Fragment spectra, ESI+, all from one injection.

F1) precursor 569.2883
strong (>30%): 135.0362 285.1647 [C22H21+] 325.1641 [C17H25O6+] 327.1967 [C21H27O3+] 551.2131
medium (5-30%): 149.0826 265.1995 [C13H29O5+] 283.2145 326.0645 457.2401 [C30H33O4+] 493.3165 509.3179 511.3464 552.3818
Annotation?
Tentatively CC(C)(c1ccc(O)cc1)c1ccc(OCC(O)COc2ccc(C(C)(C)c3ccc(OCC4CO4)cc3)cc2)cc1 or a related isomer (C36H40O6, [M+H]+). Likely class: Benzene and substituted derivatives. This scan alone may not settle the call. tR 773 s.
Structure candidates for C36H40O6 [M+H]+, most likely first: CC1(C)c2ccc(cc2)OCC(O)COc2ccc(cc2)C(C)(C)c2ccc(cc2)OCC(O)COc2ccc1cc2 (0.22); CC(C)(c1ccc(O)cc1)c1ccc(OCC(O)COc2ccc(C(C)(C)c3ccc(OCC4CO4)cc3)cc2)cc1 (0.18); none of these (0.60)

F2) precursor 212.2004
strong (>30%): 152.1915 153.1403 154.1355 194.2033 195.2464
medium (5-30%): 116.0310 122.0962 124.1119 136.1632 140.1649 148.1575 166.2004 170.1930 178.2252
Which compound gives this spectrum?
Fragments with one fitting formula: 124.1119 C8H14N+. No confident formula. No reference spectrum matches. tR 776 s.

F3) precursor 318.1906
strong (>30%): 157.0884 300.3206 301.1653 [C15H25O6+ (loss of NH3)]
medium (5-30%): 99.1190 169.1263 187.1431 243.2243 262.2013 [C13H28NO4+ (loss of C2O2)] 263.2831 272.2899 273.1981
weak (<5%): 197.1209 234.1206 307.1818
What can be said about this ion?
The ion is C15H28NO6+. This scan alone may not settle the call. tR 782 s.

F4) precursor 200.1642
strong (>30%): 116.1066 [C6H14NO+ (loss of C5H8O)] 158.1169 [C8H16NO2+ (loss of C3H6)] 200.1635 [C11H22NO2+ precursor]
medium (5-30%): 98.0962 [C6H12N+] 139.1224 140.1063 [C8H14NO+ (loss of C3H8O)] 140.1258
Annotation?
C11H22NO2+; most likely C11H21NO2 as [M+H]+. No structure assigned. tR 782 s.

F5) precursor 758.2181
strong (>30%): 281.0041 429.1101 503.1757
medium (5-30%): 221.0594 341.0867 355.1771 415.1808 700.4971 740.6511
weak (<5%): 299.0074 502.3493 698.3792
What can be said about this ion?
Likely siloxane background ion. This scan alone may not settle the call. tR 800 s.

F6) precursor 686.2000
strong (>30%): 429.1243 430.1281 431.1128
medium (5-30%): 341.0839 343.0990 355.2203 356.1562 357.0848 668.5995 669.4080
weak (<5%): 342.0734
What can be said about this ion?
Likely siloxane background ion. This scan alone may not settle the call. tR 803 s.

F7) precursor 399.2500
strong (>30%): 299.1993 [C13H32O5P+]
medium (5-30%): 199.1194 255.2126 299.9170
weak (<5%): 381.3150
Identity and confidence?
Likely Tri(butoxyethyl)phosphate, CCCCOCCOP(=O)(OCCOCCCC)OCCOCCCC (C18H39O7P, [M+H]+). Likely class: Organic phosphoric acids and derivatives. This scan alone may not settle the call. tR 807 s.
Structure candidates for C18H39O7P [M+H]+, most likely first: Tri(butoxyethyl)phosphate, CCCCOCCOP(=O)(OCCOCCCC)OCCOCCCC (0.85); none of these (0.15)

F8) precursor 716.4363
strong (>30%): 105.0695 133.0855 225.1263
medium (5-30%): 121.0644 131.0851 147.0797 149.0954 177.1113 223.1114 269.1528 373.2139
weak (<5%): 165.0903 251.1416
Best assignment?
Fragments with one fitting formula: 131.0851 C10H11+, 105.0695 C8H9+. Ranked ion formulas (unconfirmed): C40H62NO10+ (93% of fragment height). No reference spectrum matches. tR 810 s.

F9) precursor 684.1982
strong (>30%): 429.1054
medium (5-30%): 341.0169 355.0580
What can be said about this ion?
Likely siloxane background ion. This scan alone may not settle the call. tR 817 s.

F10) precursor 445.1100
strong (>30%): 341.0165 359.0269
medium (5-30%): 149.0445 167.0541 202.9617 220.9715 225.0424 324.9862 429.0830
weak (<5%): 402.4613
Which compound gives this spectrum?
Ranked ion formulas (unconfirmed): C14H25N2O12S+ (74% of fragment height). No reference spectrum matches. tR 825 s.

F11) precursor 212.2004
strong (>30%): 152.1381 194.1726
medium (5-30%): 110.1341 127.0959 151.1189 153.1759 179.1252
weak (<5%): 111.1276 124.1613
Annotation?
Tentative composition C13H26NO+. Some main peaks are unassigned, so the spectrum may be mixed. tR 839 s.

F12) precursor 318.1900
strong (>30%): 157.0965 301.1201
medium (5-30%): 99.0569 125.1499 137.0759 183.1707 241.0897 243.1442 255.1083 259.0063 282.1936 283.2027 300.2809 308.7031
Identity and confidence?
The ion is C15H28NO6+. This scan alone may not settle the call. Some main peaks are unassigned, so the spectrum may be mixed. tR 851 s.

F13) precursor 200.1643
strong (>30%): 116.1066 [C6H14NO+ (loss of C5H8O)] 158.1170 [C8H16NO2+ (loss of C3H6)] 200.1635 [C11H22NO2+ precursor]
medium (5-30%): 98.0962 [C6H12N+] 139.1225 140.1064 [C8H14NO+ (loss of C3H8O)] 140.1258
What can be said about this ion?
C11H22NO2+; most likely C11H21NO2 as [M+H]+. No structure assigned. tR 854 s.

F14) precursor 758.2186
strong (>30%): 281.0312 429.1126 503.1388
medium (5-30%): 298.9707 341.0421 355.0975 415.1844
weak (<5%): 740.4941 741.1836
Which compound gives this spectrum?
Likely siloxane background ion. This scan alone may not settle the call. tR 868 s.

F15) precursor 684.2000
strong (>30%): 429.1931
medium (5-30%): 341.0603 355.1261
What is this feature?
Likely siloxane background ion. This scan alone may not settle the call. tR 878 s.

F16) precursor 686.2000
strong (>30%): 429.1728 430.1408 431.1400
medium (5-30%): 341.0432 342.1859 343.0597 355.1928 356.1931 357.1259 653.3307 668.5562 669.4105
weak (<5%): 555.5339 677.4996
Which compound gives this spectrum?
Likely siloxane background ion. This scan alone may not settle the call. tR 886 s.

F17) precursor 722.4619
strong (>30%): 103.0387 [C4H7O3+]
medium (5-30%): 121.0644 [C8H9O+] 133.0854 [C6H13O3+] 147.0646 [C6H11O4+] 147.0799 [C10H11O+] 165.0902 [C10H13O2+] 233.1888 [C16H25O+] 247.2044 [C17H27O+] 277.2151 [C18H29O2+] 291.2308 [C19H31O2+]
weak (<5%): 177.1112 [C8H17O4+] 209.1162 [C12H17O3+] 235.1164 [C10H19O6+]
Annotation?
Tentatively CCCCCCCCc1ccc(OCCOCCOCCOCCOCCOCCOCCOCCOCCOCCOCC(=O)O)cc1 or a related isomer (C36H64O13, [M+NH4]+). tR 891 s.
Structure candidates for C36H64O13 [M+NH4]+, most likely first: CC(C)(C)CC(C)(C)c1ccc(OCCOCCOCCOCCOCCOCCOCCOCCOCCOCCOCC(=O)O)cc1 (0.30); CCCCCCCCc1ccc(OCCOCCOCCOCCOCCOCCOCCOCCOCCOCCOCC(=O)O)cc1 (0.14); none of these (0.56)

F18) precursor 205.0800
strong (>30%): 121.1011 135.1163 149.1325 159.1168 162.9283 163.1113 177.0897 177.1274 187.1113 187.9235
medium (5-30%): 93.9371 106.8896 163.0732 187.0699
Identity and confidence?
Mass differences fit H2O to 187.0699. No confident formula. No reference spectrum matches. tR 898 s.

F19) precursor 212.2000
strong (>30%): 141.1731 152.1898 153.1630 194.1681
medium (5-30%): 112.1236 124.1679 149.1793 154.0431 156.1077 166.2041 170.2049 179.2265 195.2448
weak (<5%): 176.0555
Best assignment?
Tentative composition C13H26NO+. Some main peaks are unassigned, so the spectrum may be mixed. tR 913 s.

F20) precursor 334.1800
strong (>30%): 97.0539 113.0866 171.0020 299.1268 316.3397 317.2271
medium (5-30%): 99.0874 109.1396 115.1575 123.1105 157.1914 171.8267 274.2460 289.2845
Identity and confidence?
No confident formula. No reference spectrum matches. tR 918 s.

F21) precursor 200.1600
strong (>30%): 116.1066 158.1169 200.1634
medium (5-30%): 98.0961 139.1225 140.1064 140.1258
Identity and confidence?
No confident formula. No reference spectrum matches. tR 922 s.

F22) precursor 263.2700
strong (>30%): 132.1378 [C7H18NO+]
medium (5-30%): 245.2252
Identity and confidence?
Tentative composition C14H35N2O2+. tR 923 s.

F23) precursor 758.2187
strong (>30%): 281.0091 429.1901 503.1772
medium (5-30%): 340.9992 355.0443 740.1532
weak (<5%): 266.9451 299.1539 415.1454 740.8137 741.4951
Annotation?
Likely siloxane background ion. This scan alone may not settle the call. tR 932 s.

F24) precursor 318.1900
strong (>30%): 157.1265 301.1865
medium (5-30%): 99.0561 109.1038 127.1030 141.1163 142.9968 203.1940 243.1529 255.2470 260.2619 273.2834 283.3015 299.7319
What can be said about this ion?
The ion is C15H28NO6+. This scan alone may not settle the call. Some main peaks are unassigned, so the spectrum may be mixed. tR 940 s.

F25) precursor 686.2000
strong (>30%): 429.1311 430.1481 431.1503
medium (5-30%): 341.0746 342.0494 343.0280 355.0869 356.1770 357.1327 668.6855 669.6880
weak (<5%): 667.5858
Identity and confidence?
Likely siloxane background ion. This scan alone may not settle the call. tR 959 s.

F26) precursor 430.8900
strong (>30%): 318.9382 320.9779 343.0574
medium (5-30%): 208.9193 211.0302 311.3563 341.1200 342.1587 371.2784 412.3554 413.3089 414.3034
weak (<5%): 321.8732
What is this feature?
Likely inorganic or metal-containing ion. This scan alone may not settle the call. tR 968 s.

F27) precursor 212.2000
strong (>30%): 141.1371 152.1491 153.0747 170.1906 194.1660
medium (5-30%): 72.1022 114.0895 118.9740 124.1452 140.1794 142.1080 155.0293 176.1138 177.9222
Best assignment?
Tentative composition C13H26NO+. Some main peaks are unassigned, so the spectrum may be mixed. tR 973 s.

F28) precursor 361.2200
strong (>30%): 129.0178 [C5H5O4+]
medium (5-30%): 95.0849 [C7H11+] 109.1011 [C8H13+] 111.0076 [C5H3O3+] 119.0853 [C9H11+] 123.1166 [C9H15+] 185.0801 [C9H13O4+]
weak (<5%): 91.0540 [C7H7+] 93.0701 [C7H9+] 133.1010 [C10H13+] 139.0016 157.0136 [C6H5O5+]
What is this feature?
Likely Tributyl citrate, CCCCOC(=O)CC(O)(CC(=O)OCCCC)C(=O)OCCCC (C18H32O7, [M+H]+). tR 1001 s.
Structure candidates for C18H32O7 [M+H]+, most likely first: Tributyl citrate, CCCCOC(=O)CC(O)(CC(=O)OCCCC)C(=O)OCCCC (0.77); tris(2-methylpropyl) 2-hydroxypropane-1,2,3-tricarboxylate, CC(C)COC(=O)CC(O)(CC(=O)OCC(C)C)C(=O)OCC(C)C (0.05); none of these (0.18)

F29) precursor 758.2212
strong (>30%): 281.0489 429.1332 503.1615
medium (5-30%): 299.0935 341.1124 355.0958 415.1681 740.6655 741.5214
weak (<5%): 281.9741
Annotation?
Likely siloxane background ion. This scan alone may not settle the call. tR 1003 s.

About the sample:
Organism or sample type: Homo sapiens
MS platform: LTQ Orbitrap Velos
Run details: time: 36 h; method: lipidomics LC-MS/MS, HSST3 column, positive mode; treatment: icMERS-CoV infection; material: primary lung fibroblasts
Data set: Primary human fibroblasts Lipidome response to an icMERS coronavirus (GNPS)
